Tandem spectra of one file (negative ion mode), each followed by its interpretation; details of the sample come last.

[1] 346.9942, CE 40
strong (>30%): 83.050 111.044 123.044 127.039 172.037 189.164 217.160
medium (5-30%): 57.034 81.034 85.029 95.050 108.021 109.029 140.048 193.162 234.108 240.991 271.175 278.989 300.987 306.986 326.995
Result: Unknown. The spectrum may be mixed. It comes off at 7.5 min.

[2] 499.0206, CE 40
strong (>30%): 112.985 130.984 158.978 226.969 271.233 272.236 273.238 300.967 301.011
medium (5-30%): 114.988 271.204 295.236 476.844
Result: Tentative formulas, best first: C23H10F3N2O6S-, score 0.17. The spectrum may be mixed. It comes off at 7.6 min.

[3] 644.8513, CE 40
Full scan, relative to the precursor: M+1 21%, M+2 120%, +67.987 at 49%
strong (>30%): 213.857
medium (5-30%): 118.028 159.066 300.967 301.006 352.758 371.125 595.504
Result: Likely inorganic or metal-containing ion. It comes off at 7.6 min.

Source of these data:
Source: Triticum aestivum
Instrument: Thermo Q Exactive HF-X Orbitrap
Strain: Zhengmai 7698
Material: grain
Extract: 80% methanol
Method: negative polarity, C18
Run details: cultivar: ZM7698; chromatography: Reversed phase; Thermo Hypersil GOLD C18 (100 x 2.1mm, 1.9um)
Dataset: Comparative untargeted metabolomics analysis the wheat grains in cultivars zhengmai 7698 and zhoumai 22
Accession: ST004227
